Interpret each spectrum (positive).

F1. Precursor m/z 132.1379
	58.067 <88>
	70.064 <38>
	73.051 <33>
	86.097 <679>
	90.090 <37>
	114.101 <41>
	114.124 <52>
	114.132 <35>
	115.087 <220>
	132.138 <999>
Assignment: Mass differences fit C2H6O to 86.097. Fragments with one fitting formula: 86.097 C5H12N+. Commonly read as 86.097 (leucine or isoleucine immonium), though other structures fit. Formula: undetermined. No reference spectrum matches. RT 2.6 min.

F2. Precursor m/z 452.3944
	89.061 <63>
	133.086 <83>
	239.149 <197> C10H23O6+
	435.369 <938> C24H51O6+ (loss of NH3)
	452.395 <999> C24H54NO6+ precursor
Assignment: [M+NH4]+ of C24H50O6; a weak lead is CCCCCCCCCCCCCCOCCOCCOCCOCCOCCO or something close to it. Class: Organooxygen compounds. Confidence 0.63. RT 2.7 min.
Chance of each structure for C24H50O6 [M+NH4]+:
- CCCCCCCCCCCCCCOCCOCCOCCOCCOCCO (0.63)
- not listed (0.37)

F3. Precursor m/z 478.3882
	88.113 <999> C5H14N+
	165.092 <149> C10H13O2+
	292.195 <182>
	306.316 <504> C21H40N+ (loss of C8H12O4)
	324.329 <240> C21H42NO+ (loss of C8H10O3)
	418.183 <255>
	443.350 <187> C29H47O3+ (loss of H2O + NH3)
	460.321 <267>
	461.398 <287>
	478.390 <875> C29H52NO4+ precursor
Assignment: Tentative composition C29H52NO4+. Confidence 0.74. RT 2.6 min.

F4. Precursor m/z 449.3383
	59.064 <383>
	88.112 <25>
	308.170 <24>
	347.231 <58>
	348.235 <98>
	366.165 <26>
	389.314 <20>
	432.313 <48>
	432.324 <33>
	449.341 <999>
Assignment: Mass differences fit NH3 to 432.313. Fragments with one fitting formula: 88.112 C5H14N+. Formula: undetermined. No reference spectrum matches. RT 2.7 min.

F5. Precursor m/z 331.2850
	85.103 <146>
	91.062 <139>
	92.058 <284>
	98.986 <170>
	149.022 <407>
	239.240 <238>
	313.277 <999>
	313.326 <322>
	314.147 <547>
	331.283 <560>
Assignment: Tentative composition C19H39O4+. This scan alone may not settle the call. RT 2.6 min.

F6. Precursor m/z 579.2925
	301.141 <999> C16H22NaO4+
	570.907 <54>
	579.295 <211> C32H44NaO8+ precursor
Assignment: Tentative composition C32H44NaO8+. This scan alone may not settle the call. Confidence 0.80. RT 2.6 min.

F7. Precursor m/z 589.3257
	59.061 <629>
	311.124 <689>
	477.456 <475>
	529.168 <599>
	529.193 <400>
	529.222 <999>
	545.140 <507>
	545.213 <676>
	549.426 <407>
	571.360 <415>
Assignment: Tentative composition C35H45N2O6+. This ion alone may not settle the call. RT 2.7 min.

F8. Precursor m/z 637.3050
	337.024 <37>
	393.084 <43> C15H23O8P2+
	469.111 <23>
	525.178 <113> C25H35O8P2+ (loss of C8H16)
	581.241 <449> C29H43O8P2+ (loss of C4H8)
	637.305 <999> C33H51O8P2+ precursor
Assignment: Tentative composition C33H51O8P2+. This ion alone may not settle the call. Confidence 0.67. RT 2.6 min.

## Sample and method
Source: Mus musculus
Study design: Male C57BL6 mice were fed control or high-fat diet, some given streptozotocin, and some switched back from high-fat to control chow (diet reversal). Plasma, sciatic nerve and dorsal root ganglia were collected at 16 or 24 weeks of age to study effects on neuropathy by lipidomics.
Strain: C57BL/6
Time: 24 weeks of age
Treatment: high-fat diet plus streptozotocin
Material: dorsal root ganglia
Title: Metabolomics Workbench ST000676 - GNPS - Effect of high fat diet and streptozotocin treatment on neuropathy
